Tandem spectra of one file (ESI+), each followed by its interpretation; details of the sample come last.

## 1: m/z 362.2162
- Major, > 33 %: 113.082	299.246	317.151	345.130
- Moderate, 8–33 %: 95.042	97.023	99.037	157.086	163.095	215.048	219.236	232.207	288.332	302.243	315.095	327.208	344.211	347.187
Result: Fragments with one fitting formula: 113.082 C4H9N4+. No formula scored well. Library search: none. RT 13 s.

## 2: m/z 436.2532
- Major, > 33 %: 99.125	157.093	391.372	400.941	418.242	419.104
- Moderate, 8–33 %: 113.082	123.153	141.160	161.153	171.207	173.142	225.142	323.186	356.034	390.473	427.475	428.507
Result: Fragments with one fitting formula: 161.153 C9H21O2+, 113.082 C4H9N4+. No formula scored well. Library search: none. RT 159 s.

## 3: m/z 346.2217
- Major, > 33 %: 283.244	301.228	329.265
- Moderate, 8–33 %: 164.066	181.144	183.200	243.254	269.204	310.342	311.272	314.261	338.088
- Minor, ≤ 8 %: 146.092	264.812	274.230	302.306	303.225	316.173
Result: Fragments with one fitting formula: 146.092 C5H12N3O2+. No formula scored well. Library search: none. RT 160 s.

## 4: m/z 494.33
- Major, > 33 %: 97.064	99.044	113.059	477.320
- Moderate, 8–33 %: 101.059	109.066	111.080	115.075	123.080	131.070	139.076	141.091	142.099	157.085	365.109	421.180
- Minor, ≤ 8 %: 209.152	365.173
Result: Fragments with one fitting formula: 141.091 C8H13O2+, 139.076 C8H11O2+, 131.070 C6H11O3+, 123.080 C8H11O+, 113.059 C6H9O2+, 111.080 C7H11O+, 101.059 C5H9O2+, 99.044 C5H7O2+, 97.064 C6H9O+. No formula scored well. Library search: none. RT 180 s.

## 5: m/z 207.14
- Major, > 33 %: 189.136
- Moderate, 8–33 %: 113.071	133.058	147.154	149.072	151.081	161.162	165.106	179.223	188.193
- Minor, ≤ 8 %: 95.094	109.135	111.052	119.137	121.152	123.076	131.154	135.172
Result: Fragments with one fitting formula: 131.154 C7H19N2+. No formula scored well. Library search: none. RT 209 s.

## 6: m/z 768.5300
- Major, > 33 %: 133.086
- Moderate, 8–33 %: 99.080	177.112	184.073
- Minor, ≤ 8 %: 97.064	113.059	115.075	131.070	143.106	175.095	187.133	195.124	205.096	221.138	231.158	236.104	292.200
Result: Fragments with one fitting formula: 143.106 C8H15O2+, 133.086 C6H13O3+, 131.070 C6H11O3+, 99.080 C6H11O+. No formula scored well. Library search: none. RT 209 s.

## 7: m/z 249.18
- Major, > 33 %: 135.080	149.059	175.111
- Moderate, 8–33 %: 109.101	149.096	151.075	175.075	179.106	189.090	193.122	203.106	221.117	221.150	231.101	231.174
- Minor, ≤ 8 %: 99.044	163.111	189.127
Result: No formula scored well. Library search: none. RT 215 s.

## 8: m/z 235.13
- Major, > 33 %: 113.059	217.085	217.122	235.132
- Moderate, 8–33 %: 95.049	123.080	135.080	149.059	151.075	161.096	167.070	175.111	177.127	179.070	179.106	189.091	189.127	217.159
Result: Fragments with one fitting formula: 123.080 C8H11O+, 113.059 C6H9O2+, 95.049 C6H7O+. No formula scored well. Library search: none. RT 223 s.

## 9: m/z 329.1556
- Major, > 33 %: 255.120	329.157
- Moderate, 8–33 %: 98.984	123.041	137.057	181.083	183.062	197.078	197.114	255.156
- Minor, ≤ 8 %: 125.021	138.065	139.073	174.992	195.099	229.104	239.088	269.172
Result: No formula scored well. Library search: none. RT 228 s.

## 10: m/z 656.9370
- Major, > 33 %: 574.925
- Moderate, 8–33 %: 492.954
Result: Likely inorganic or metal-containing ion. RT 234 s.

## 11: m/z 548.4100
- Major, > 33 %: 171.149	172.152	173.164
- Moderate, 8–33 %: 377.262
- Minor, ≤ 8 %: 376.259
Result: Fragments with one fitting formula: 173.164 C9H21N2O+, 171.149 C9H19N2O+. No formula scored well. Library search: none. RT 242 s.

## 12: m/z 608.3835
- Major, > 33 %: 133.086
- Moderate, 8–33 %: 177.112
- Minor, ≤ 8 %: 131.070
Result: Fragments with one fitting formula: 133.086 C6H13O3+, 131.070 C6H11O3+. No formula scored well. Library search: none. RT 268 s.

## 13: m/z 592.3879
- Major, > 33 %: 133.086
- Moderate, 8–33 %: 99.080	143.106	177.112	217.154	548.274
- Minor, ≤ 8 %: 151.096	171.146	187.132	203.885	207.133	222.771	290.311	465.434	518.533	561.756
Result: Fragments with one fitting formula: 143.106 C8H15O2+, 133.086 C6H13O3+, 99.080 C6H11O+. No formula scored well. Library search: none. RT 281 s.

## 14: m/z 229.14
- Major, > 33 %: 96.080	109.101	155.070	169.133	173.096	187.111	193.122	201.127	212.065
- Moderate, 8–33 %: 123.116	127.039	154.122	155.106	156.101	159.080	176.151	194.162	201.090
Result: Fragments with one fitting formula: 169.133 C9H17N2O+, 156.101 C8H14NO2+, 155.070 C8H11O3+, 154.122 C9H16NO+, 96.080 C6H10N+. No formula scored well. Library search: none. RT 313 s.

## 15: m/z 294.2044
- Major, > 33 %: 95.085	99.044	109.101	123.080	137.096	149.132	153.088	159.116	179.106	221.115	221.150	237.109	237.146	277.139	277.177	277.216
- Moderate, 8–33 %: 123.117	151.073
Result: Fragments with one fitting formula: 159.116 C12H15+, 149.132 C11H17+, 137.096 C9H13O+, 123.117 C9H15+, 123.080 C8H11O+, 109.101 C8H13+, 99.044 C5H7O2+, 95.085 C7H11+. No formula scored well. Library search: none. RT 314 s.

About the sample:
Sample origin: Homo sapiens
Mass spectrometer: LTQ Orbitrap Velos
Time: 0 h
Method: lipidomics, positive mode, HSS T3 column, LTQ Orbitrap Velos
Treatment: icMERS-CoV infection
Extract: MPLEx chloroform phase (lipids)
Material: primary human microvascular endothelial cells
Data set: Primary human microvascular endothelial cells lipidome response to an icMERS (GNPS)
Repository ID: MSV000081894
